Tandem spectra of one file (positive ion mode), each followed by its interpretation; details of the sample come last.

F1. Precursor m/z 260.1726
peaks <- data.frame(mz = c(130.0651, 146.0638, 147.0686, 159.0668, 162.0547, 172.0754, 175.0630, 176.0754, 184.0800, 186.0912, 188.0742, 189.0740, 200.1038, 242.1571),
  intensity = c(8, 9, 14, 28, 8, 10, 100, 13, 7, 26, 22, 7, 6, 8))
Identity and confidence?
Reads as calcium adduct ion (CaC15H26N+). Retention time: 3.3 min.

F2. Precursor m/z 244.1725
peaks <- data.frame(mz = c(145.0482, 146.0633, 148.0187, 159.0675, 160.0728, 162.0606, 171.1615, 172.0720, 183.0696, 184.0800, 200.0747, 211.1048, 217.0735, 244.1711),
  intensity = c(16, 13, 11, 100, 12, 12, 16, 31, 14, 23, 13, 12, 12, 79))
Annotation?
Ion formula probably C16H22NO+. A better scan would help confirm this. Retention time: 3.4 min.

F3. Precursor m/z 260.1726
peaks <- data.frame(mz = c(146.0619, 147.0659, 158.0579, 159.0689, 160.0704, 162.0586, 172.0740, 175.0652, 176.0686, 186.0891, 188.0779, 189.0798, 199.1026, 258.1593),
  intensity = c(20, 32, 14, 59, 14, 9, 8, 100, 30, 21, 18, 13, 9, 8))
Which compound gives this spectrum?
Reads as calcium adduct ion (CaC15H26N+). Retention time: 3.5 min.

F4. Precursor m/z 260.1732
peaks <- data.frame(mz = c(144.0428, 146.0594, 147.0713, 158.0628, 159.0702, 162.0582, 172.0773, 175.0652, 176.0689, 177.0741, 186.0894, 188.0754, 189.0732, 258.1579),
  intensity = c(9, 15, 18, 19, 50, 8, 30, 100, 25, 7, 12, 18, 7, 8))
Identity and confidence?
Reads as calcium adduct ion (CaC15H26N+). A better scan would help confirm this. Retention time: 3.5 min.

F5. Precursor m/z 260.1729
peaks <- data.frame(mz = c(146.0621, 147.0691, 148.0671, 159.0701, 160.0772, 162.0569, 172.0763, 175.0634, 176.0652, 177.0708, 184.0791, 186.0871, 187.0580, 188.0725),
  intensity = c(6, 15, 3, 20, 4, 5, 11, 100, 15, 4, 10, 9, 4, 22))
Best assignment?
Reads as calcium adduct ion (CaC15H26N+). Retention time: 3.5 min.

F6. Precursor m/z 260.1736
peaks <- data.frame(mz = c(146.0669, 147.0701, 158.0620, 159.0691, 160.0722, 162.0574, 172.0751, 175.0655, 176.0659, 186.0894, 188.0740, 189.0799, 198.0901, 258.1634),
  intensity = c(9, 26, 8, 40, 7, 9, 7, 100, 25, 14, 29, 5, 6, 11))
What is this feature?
Reads as calcium adduct ion (CaC15H26N+). A better scan would help confirm this. Retention time: 3.6 min.

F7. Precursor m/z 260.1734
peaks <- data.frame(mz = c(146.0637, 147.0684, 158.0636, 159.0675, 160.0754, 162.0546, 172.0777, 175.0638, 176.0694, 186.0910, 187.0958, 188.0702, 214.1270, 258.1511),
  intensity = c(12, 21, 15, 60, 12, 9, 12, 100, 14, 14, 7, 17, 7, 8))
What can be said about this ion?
Reads as calcium adduct ion (CaC15H26N+). A better scan would help confirm this. Retention time: 3.7 min.

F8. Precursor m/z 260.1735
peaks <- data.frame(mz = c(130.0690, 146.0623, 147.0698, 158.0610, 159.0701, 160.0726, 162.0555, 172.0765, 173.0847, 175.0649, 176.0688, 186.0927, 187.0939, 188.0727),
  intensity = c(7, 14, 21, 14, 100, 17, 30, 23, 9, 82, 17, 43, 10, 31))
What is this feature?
Reads as calcium adduct ion (CaC15H26N+). Retention time: 3.8 min.

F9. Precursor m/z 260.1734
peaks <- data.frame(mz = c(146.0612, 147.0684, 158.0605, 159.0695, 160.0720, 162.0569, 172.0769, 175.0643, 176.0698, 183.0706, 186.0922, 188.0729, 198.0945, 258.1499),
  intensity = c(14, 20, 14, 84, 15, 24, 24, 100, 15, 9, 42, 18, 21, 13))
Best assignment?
Reads as calcium adduct ion (CaC15H26N+). Retention time: 3.9 min.

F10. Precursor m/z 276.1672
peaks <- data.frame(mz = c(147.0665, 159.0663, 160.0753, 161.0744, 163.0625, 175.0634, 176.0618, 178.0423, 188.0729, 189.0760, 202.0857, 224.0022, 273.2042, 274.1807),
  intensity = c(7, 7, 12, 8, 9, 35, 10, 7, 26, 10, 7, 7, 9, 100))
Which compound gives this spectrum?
Reads as calcium adduct ion (CaC15H26NO+). A better scan would help confirm this. Retention time: 3.9 min.

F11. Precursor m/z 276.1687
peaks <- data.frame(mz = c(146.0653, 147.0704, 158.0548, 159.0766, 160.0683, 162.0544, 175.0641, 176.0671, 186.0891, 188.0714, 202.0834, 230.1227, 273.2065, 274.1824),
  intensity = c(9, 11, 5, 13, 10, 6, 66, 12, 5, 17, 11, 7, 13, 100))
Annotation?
Ion formula probably C15H22N3O2+. The call may need more than this one scan. Some main peaks are unassigned, so the spectrum may be mixed. Retention time: 4.2 min.

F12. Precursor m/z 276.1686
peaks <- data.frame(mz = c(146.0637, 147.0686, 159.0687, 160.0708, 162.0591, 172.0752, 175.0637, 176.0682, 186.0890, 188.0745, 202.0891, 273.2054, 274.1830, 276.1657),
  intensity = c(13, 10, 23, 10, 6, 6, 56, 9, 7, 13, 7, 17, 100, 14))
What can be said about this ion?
Ion formula probably C15H22N3O2+. The call may need more than this one scan. Some main peaks are unassigned, so the spectrum may be mixed. Retention time: 4.3 min.

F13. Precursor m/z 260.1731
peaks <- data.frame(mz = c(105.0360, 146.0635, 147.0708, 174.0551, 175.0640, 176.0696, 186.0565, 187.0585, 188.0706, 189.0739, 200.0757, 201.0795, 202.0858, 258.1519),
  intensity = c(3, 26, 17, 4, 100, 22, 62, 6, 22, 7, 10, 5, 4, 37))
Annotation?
Reads as calcium adduct ion (CaC15H26N+). A better scan would help confirm this. Retention time: 4.4 min.

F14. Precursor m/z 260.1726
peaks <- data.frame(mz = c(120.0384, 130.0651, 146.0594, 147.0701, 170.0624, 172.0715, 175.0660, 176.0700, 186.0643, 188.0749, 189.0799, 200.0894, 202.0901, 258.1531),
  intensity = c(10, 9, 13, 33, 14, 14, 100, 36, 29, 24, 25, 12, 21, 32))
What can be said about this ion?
Reads as calcium adduct ion (CaC15H26N+). A better scan would help confirm this. Retention time: 4.5 min.

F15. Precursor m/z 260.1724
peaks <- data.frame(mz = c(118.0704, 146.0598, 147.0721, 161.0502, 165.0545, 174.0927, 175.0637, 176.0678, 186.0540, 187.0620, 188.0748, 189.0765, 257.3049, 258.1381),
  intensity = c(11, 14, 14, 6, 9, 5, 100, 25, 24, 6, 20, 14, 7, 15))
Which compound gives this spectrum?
Reads as calcium adduct ion (CaC15H26N+). A better scan would help confirm this. Retention time: 4.7 min.

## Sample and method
Organism or sample type: Pseudomonas aeruginosa
MS platform: microTOF LC
Genotype: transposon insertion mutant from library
Strain: PA14
Extract: ethyl acetate/methanol
Dataset: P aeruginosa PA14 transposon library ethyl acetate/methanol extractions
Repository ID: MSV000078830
